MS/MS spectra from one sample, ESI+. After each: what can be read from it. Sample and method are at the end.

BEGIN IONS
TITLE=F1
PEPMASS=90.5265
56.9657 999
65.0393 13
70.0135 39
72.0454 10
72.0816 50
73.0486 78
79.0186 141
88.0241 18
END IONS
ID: Formula: undetermined. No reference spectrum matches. tR 147 s. CE 30.

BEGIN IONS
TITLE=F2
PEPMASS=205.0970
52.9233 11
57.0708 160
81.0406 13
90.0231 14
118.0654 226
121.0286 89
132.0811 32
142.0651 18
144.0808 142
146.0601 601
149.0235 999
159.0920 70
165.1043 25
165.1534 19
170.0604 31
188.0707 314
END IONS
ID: Tentatively Tryptophan, NC(Cc1c[nH]c2ccccc12)C(=O)O (C11H12N2O2, [M+H]+). Class: Indoles and derivatives. Estimated probability 0.60. tR 121 s. CE 30.
Peak assignments: m/z 57.0708 C4H9+ | m/z 118.0654 C8H8N+ (loss of C3H5NO2) | m/z 121.0286 C7H5O2+ (loss of C4H8N2) | m/z 144.0808 C10H10N+ (loss of CH3NO2) | m/z 146.0601 C9H8NO+ (loss of C2H5NO) | m/z 159.0920 C10H11N2+ (loss of CH2O2) | m/z 188.0707 C11H10NO2+ (loss of NH3)
Ranked candidates for C11H12N2O2 [M+H]+: Tryptophan, NC(Cc1c[nH]c2ccccc12)C(=O)O: 60% | 2-(1H-indol-3-ylmethylamino)acetic acid, O=C(O)CNCc1c[nH]c2ccccc12: 3% | other: 37%

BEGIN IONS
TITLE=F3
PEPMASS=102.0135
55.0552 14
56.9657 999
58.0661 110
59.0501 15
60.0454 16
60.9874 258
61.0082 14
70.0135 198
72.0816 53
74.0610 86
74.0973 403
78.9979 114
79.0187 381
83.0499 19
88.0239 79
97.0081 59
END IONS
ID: Formula: undetermined. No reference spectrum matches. The spectrum may be mixed. tR 148 s. CE 30.

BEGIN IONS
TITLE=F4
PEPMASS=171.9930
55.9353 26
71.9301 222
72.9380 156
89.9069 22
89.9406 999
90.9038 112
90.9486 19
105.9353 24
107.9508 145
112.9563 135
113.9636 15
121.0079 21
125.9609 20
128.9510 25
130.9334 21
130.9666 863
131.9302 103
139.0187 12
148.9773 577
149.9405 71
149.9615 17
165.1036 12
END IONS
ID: Reads as inorganic or metal-containing ion. Estimated probability 0.80. tR 97 s. CE 30.

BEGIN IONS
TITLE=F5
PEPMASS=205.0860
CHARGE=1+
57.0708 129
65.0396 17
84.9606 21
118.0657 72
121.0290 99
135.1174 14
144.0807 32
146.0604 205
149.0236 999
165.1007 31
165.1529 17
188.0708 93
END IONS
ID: [M+H-H2O]+ of C12H14O4; probably Monobutyl phthalate, CCCCOC(=O)c1ccccc1C(=O)O or a near isomer. Class: Benzene and substituted derivatives. Estimated probability 0.84. tR 124 s. CE 30.
Peak assignments: m/z 57.0708 C4H9+ | m/z 121.0290 C7H5O2+ (loss of C5H8O) | m/z 149.0236 C8H5O3+ (loss of C4H8)
Ranked candidates for C12H14O4 [M+H-H2O]+: Monobutyl phthalate, CCCCOC(=O)c1ccccc1C(=O)O: 46% | other: 54%

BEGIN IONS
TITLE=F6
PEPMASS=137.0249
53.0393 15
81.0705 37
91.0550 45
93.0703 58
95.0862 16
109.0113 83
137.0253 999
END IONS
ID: Formula: undetermined. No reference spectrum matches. tR 119 s. CE 30.

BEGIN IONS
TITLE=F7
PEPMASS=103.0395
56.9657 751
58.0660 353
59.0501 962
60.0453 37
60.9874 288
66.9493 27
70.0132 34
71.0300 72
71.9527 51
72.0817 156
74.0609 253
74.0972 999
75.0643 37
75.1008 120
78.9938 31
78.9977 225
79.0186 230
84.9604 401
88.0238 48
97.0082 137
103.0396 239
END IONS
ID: Tentative composition C4H7O3+. This spectrum alone may not be enough to confirm it. tR 110 s. CE 30.

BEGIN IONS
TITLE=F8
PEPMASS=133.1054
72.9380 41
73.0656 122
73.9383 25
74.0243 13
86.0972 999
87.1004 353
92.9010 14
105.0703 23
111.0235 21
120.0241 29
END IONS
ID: Likely formula C6H13NO2 ([M+H]+, ion C6H14NO2+). The selected precursor is its M+1 isotope peak. Estimated probability 0.92. The spectrum may be mixed. tR 88 s. CE 30.

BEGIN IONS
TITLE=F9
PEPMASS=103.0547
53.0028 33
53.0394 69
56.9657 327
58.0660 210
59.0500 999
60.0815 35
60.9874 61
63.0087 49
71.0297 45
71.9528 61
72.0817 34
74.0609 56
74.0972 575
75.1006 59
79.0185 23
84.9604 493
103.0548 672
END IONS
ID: Tentative composition C8H7+. This ion alone may not settle the call. The spectrum may be mixed. tR 105 s. CE 30.

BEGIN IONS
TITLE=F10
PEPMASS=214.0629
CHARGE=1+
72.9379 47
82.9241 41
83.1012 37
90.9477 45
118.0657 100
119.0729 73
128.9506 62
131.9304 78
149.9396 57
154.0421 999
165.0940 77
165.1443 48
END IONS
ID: Likely formula C10H12ClNO2 ([M+H]+, ion C10H13ClNO2+). This spectrum alone may not be enough to confirm it. Estimated probability 0.70. tR 144 s. CE 30.
Peak assignments: m/z 118.0657 C8H8N+ (loss of C2H5ClO2) | m/z 154.0421 C8H9ClN+ (loss of C2H4O2)

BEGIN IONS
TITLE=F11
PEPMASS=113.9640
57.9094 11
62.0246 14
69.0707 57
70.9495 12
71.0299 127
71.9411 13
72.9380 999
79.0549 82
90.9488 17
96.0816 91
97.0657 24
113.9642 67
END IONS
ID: Formula: undetermined. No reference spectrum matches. tR 137 s. CE 30.

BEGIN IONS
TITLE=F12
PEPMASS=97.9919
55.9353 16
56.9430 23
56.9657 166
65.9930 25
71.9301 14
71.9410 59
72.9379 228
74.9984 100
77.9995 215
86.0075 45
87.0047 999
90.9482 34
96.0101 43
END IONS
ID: Probably not a sample metabolite as such: magnesium adduct ion, MgC2H4NS+. This scan alone may not settle the call. Estimated probability 0.89. The spectrum may be mixed. tR 141 s. CE 30.

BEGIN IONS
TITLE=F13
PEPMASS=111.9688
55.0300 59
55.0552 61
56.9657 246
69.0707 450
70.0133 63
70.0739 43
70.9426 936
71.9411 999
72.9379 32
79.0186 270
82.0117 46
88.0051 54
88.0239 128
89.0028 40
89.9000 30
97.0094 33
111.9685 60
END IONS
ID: Formula: undetermined. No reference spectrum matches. tR 111 s. CE 30.

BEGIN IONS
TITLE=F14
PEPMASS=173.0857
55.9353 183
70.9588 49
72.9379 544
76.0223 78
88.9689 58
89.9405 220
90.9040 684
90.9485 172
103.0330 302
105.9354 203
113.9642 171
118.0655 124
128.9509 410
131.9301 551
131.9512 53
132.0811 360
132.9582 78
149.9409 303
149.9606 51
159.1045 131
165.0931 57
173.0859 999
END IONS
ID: Tentative composition C6H13N4S+. Some main peaks are unassigned, so the spectrum may be mixed. The spectrum may be mixed. tR 91 s. CE 30.

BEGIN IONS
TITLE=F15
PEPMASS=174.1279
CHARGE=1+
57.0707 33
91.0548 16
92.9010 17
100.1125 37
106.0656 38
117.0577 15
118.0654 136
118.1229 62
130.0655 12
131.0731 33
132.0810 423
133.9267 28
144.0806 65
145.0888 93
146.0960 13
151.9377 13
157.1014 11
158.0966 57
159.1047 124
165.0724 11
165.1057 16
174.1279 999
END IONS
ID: [M+H]+ of C12H15N, probably 2,2,4-Trimethyl-1,2-dihydroquinoline, CC1=CC(C)(C)Nc2ccccc21. Class: Quinolines and derivatives. Estimated probability 0.87. tR 128 s. CE 30.
Peak assignments: m/z 57.0707 C4H9+ | m/z 106.0656 C7H8N+ (loss of C5H8) | m/z 118.0654 C8H8N+ (loss of C4H8) | m/z 132.0810 C9H10N+ (loss of C3H6) | m/z 144.0806 C10H10N+ (loss of C2H6) | m/z 145.0888 C10H11N+• | m/z 158.0966 C11H12N+ (loss of CH4) | m/z 159.1047 C11H13N+• | m/z 174.1279 C12H16N+ (precursor)
Ranked candidates for C12H15N [M+H]+: 2,2,4-Trimethyl-1,2-dihydroquinoline, CC1=CC(C)(C)Nc2ccccc21: 87% | other: 13%

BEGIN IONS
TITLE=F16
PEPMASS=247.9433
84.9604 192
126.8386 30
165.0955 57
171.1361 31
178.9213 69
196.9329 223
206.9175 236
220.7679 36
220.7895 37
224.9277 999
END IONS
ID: Reads as inorganic or metal-containing ion. Estimated probability 0.80. tR 133 s. CE 30.

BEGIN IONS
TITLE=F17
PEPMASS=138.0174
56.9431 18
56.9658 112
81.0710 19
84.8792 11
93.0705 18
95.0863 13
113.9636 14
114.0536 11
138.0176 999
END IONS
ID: Formula: undetermined. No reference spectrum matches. tR 119 s. CE 30.

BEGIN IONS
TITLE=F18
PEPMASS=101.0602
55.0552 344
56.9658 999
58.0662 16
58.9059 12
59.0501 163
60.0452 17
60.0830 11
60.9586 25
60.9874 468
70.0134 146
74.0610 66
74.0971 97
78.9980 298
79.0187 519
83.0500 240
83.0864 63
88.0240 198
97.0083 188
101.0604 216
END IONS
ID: Likely formula C5H8O2 ([M+H]+, ion C5H9O2+). Some main peaks are unassigned, so the spectrum may be mixed. tR 123 s. CE 30.

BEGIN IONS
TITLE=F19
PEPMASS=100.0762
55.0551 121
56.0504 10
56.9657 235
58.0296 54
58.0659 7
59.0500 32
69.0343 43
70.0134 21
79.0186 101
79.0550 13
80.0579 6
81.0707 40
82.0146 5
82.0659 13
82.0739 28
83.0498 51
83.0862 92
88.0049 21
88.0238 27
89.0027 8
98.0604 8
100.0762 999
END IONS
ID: Tentative composition C5H10NO+. The spectrum may be mixed. tR 116 s. CE 30.

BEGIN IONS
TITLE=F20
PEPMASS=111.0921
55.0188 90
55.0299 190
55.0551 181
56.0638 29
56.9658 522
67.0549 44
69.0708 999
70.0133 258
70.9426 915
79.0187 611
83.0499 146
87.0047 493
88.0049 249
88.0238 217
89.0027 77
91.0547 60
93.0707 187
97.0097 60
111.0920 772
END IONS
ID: Tentative composition C6H11N2+. This spectrum alone may not be enough to confirm it. Some main peaks are unassigned, so the spectrum may be mixed. The spectrum may be mixed. tR 101 s. CE 30.

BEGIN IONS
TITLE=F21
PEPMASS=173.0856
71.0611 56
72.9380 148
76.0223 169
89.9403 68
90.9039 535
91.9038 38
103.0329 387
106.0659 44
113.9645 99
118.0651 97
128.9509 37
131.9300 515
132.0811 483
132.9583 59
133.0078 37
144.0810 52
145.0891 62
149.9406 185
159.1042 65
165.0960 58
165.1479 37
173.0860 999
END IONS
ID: Tentative composition C6H13N4S+. Some main peaks are unassigned, so the spectrum may be mixed. tR 144 s. CE 30.

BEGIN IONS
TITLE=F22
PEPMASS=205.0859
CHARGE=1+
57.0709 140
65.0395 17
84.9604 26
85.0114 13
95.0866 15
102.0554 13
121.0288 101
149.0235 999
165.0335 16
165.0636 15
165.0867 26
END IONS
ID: [M+H-H2O]+ of C12H14O4; probably Monobutyl phthalate, CCCCOC(=O)c1ccccc1C(=O)O or a near isomer. Class: Benzene and substituted derivatives. Estimated probability 0.86. tR 89 s. CE 30.
Peak assignments: m/z 57.0709 C4H9+ | m/z 121.0288 C7H5O2+ (loss of C5H8O) | m/z 149.0235 C8H5O3+ (loss of C4H8)
Ranked candidates for C12H14O4 [M+H-H2O]+: Monobutyl phthalate, CCCCOC(=O)c1ccccc1C(=O)O: 48% | other: 52%

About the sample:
Species: Homo sapiens
Acquired on: Thermo Q Exactive Orbitrap
Sample: material: cultured cells; strain: 5637 bladder cancer cell line; time: 24 h; method: positive mode, reversed phase; chromatography: Reversed phase; Acquity UPLC HSS T3 (150 x 2.1mm,1.8um); treatment: Hypoxia plus glucose restriction
Data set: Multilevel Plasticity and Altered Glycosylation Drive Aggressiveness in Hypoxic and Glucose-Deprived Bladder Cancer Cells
